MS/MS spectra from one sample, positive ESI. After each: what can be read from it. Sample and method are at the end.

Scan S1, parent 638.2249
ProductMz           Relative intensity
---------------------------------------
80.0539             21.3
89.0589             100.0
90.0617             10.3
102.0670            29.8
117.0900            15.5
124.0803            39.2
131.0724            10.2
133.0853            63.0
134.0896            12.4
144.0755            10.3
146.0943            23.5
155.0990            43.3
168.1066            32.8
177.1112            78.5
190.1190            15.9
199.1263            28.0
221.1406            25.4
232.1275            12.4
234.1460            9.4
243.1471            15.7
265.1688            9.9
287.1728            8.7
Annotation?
Fragments with one fitting formula: 144.0755 C5H10N3O2+, 89.0589 C4H9O2+. Often a marker: 89.0589 (polyethylene glycol unit); isomers are possible. No confident formula. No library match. RT = 276 s

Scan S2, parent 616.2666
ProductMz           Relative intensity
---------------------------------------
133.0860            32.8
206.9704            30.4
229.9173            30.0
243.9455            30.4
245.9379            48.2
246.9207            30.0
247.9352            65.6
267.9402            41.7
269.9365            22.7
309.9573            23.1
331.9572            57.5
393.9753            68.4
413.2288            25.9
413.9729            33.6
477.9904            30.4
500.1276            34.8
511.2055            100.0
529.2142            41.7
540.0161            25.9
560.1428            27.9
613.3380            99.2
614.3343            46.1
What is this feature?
Fragments with one fitting formula: 133.0860 C6H13O3+. Often a marker: 133.0860 (polyethylene glycol unit); isomers are possible. No confident formula. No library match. RT = 284 s

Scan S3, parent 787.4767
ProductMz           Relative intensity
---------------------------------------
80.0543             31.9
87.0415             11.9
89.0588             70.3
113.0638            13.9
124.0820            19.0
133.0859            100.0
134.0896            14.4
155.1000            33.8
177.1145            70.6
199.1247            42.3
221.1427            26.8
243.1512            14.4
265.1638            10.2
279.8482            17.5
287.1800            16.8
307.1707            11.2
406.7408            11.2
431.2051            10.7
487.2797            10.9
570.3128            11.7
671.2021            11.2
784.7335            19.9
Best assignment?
Fragments with one fitting formula: 133.0859 C6H13O3+, 89.0588 C4H9O2+. Often a marker: 133.0859 (polyethylene glycol unit), 89.0588 (polyethylene glycol unit); isomers are possible. No confident formula. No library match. RT = 268 s

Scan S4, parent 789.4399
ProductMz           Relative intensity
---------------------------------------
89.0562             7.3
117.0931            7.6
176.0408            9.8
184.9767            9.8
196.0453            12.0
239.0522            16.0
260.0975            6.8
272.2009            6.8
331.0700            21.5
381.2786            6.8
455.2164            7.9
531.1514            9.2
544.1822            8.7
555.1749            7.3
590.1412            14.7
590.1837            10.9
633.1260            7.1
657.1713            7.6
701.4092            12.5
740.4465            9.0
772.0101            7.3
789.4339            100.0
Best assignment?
Best ion formula, uncertain: C41H66NaO13+. A better scan would help confirm this. RT = 302 s

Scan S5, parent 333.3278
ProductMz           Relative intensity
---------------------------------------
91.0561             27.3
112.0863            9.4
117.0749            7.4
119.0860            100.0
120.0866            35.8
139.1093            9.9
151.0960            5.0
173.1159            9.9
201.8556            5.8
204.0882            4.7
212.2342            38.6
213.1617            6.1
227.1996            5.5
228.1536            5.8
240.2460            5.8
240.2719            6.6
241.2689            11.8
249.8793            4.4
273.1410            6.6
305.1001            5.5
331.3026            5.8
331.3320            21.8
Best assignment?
Fragments with one fitting formula: 119.0860 C9H11+, 112.0863 C5H10N3+. No confident formula. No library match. RT = 427 s

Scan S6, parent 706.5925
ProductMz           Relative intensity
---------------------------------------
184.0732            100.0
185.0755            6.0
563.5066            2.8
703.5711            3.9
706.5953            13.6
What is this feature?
C39H82N2O6P+; most likely C39H81N2O6P as [M+H]+. No structure assigned. The selected precursor is its M+1 isotope peak. RT = 406 s

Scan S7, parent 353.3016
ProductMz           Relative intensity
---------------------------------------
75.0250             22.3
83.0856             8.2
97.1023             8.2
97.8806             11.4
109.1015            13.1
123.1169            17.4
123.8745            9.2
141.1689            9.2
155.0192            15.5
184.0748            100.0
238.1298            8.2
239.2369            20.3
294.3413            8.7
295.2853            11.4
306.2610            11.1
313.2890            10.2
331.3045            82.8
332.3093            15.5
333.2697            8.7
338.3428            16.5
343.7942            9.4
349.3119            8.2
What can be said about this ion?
Fragments with one fitting formula: 123.1169 C9H15+, 109.1015 C8H13+, 83.0856 C6H11+. No confident formula. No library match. RT = 433 s

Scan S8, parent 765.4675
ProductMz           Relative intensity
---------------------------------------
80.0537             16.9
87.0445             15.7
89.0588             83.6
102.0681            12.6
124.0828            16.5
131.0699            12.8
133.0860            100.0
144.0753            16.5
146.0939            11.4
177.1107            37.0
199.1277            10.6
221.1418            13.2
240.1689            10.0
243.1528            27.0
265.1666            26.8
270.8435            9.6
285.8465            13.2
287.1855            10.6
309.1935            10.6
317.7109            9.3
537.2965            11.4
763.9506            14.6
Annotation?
Fragments with one fitting formula: 133.0860 C6H13O3+, 89.0588 C4H9O2+, 87.0445 C4H7O2+. Often a marker: 133.0860 (polyethylene glycol unit), 89.0588 (polyethylene glycol unit); isomers are possible. No confident formula. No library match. RT = 267 s

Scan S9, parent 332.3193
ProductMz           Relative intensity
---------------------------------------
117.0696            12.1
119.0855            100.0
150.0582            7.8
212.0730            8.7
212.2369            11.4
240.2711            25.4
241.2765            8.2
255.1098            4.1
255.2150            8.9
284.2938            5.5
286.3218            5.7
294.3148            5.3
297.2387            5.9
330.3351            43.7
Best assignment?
Fragments with one fitting formula: 119.0855 C9H11+, 117.0696 C9H9+. No confident formula. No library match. RT = 422 s

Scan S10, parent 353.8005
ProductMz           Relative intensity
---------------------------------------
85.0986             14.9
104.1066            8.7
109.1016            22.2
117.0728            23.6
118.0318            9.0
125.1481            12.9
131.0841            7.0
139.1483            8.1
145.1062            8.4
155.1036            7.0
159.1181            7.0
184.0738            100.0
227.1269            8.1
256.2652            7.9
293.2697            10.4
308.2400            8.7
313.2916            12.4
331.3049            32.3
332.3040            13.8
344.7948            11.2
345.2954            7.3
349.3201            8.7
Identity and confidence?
Fragments with one fitting formula: 139.1483 C10H19+, 109.1016 C8H13+, 104.1066 C5H14NO+. No confident formula. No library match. RT = 405 s

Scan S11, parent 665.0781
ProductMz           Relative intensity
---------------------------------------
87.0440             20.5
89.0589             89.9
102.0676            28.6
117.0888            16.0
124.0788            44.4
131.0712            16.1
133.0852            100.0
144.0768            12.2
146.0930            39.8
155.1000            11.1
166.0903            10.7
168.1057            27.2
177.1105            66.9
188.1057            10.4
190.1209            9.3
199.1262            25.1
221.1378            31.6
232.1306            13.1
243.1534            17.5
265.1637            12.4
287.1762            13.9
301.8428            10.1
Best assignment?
Fragments with one fitting formula: 89.0589 C4H9O2+, 87.0440 C4H7O2+. Often a marker: 89.0589 (polyethylene glycol unit); isomers are possible. No confident formula. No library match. RT = 276 s

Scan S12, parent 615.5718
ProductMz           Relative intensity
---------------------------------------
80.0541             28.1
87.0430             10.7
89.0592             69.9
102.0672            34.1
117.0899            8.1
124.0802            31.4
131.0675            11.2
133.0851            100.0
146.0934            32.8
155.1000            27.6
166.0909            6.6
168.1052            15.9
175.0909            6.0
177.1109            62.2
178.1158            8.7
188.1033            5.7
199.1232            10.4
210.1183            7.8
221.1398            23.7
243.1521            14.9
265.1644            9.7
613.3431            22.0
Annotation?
Fragments with one fitting formula: 89.0592 C4H9O2+, 87.0430 C4H7O2+. Often a marker: 89.0592 (polyethylene glycol unit); isomers are possible. No confident formula. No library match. RT = 268 s

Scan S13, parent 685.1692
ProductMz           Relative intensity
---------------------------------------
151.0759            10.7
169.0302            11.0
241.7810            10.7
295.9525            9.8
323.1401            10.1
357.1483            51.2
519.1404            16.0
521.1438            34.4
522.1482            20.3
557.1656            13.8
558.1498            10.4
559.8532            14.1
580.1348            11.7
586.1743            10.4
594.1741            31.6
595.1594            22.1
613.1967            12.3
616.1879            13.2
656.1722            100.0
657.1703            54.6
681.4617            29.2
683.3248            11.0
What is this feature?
Precursor loses CO to 657.1703. Fragments with one fitting formula: 151.0759 C9H11O2+. No confident formula. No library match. RT = 326 s

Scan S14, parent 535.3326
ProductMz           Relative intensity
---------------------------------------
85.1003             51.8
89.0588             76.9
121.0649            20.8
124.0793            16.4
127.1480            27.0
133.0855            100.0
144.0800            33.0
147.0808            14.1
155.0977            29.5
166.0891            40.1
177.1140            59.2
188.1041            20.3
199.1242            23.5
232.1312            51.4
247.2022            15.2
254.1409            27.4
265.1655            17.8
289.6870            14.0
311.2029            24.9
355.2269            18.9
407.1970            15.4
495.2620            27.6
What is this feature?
Fragments with one fitting formula: 144.0800 C10H10N+, 127.1480 C9H19+, 121.0649 C8H9O+, 89.0588 C4H9O2+, 85.1003 C6H13+. Often a marker: 89.0588 (polyethylene glycol unit); isomers are possible. No confident formula. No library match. RT = 378 s

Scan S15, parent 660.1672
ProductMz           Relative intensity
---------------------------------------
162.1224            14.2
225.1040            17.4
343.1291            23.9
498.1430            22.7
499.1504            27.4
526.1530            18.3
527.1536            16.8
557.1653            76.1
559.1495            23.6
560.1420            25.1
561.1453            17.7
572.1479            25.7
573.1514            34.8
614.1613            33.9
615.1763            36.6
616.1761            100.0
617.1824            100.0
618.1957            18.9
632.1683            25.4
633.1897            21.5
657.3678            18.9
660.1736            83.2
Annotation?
Precursor loses CO to 632.1683, CO2 to 616.1761, CH2O2 to 614.1613. Fragments with one fitting formula: 162.1224 C6H16N3O2+. No confident formula. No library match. RT = 315 s

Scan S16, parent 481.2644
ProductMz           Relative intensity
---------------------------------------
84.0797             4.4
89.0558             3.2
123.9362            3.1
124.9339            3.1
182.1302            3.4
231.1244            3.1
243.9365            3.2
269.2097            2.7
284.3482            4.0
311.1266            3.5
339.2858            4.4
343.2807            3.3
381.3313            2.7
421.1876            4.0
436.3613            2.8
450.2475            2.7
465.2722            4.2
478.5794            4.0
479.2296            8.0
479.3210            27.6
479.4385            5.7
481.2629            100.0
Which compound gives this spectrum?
Fragments with one fitting formula: 84.0797 C5H10N+. Often a marker: 84.0797 (lysine or pipecolate immonium); isomers are possible. No confident formula. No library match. RT = 570 s

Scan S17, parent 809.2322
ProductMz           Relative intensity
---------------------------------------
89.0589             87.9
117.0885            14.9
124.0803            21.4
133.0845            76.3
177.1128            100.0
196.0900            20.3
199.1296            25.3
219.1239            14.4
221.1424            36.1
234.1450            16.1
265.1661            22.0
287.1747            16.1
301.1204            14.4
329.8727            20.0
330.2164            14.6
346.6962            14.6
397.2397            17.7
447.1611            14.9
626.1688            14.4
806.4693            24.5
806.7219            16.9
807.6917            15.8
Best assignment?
Fragments with one fitting formula: 89.0589 C4H9O2+. Often a marker: 89.0589 (polyethylene glycol unit); isomers are possible. No confident formula. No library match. RT = 269 s

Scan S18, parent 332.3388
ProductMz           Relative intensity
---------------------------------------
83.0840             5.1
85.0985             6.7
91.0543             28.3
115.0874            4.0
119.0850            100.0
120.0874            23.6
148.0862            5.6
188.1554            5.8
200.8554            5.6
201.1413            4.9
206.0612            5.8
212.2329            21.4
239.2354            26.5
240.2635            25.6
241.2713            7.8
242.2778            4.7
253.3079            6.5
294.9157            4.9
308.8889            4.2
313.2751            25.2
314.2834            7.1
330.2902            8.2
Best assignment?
Fragments with one fitting formula: 119.0850 C9H11+, 91.0543 C7H7+. Often a marker: 91.0543 (benzyl or tropylium); isomers are possible. No confident formula. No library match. RT = 434 s

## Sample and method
Organism: Homo sapiens
MS platform: maXis impact HD
Run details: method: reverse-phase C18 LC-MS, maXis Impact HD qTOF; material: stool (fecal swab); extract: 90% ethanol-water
Study: American Gut Phase 1 - Metabolomics
MassIVE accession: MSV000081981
